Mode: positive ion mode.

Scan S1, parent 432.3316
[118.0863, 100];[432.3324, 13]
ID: Fragments with one fitting formula: 118.0863 C5H12NO2+. Formula candidates: C23H46NO6+ 0.77. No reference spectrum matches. RT = 239 s

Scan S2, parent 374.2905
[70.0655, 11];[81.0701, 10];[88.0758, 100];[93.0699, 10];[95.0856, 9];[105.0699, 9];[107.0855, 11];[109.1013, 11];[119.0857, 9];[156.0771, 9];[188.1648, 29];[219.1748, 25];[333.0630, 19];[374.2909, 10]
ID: C20H40NO5+; most likely C20H39NO5 as [M+H]+. No structure assigned. A better scan would help confirm this. Estimated probability 0.78. RT = 239 s

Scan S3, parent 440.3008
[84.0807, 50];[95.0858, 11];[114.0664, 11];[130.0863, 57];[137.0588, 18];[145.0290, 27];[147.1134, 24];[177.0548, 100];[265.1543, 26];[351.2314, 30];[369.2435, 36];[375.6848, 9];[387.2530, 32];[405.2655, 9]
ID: Best ion formula, uncertain: C24H42NO6+. Estimated probability 0.74. RT = 239 s

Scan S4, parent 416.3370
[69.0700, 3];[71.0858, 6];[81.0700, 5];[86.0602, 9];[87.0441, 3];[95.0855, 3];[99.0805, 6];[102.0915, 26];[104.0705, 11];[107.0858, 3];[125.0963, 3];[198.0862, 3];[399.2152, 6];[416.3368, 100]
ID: Best ion formula, uncertain: C23H46NO5+. A better scan would help confirm this. Estimated probability 0.82. RT = 240 s

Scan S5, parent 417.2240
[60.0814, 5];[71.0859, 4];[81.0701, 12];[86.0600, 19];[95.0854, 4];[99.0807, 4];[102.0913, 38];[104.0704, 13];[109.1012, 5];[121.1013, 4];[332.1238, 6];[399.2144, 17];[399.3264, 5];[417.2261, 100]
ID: Losses from the precursor: H2O to 399.2144. C22H34NaO6+; most likely C22H34O6 as [M+Na]+. No structure assigned. RT = 241 s

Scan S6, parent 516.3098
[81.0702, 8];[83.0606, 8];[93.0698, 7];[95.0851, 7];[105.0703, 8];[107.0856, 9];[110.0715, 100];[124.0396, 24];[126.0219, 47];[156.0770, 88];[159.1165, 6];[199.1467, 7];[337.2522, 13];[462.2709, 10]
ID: Fragments with one fitting formula: 156.0770 C6H10N3O2+, 124.0396 C6H6NO2+, 107.0856 C8H11+. Formula candidates: C25H46N3O6S+ 0.26. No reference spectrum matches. RT = 241 s

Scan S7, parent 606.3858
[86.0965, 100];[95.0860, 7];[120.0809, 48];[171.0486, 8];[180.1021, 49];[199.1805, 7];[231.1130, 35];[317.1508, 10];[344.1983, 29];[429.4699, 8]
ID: C31H52N5O7+; most likely C31H51N5O7 as [M+H]+. No structure assigned. A better scan would help confirm this. Estimated probability 0.83. RT = 242 s

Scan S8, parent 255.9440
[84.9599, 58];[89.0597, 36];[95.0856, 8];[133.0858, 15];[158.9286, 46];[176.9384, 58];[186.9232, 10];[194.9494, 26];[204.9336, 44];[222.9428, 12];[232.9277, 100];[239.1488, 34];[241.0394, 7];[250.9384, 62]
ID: Likely inorganic or metal-containing ion. Estimated probability 0.80. RT = 242 s
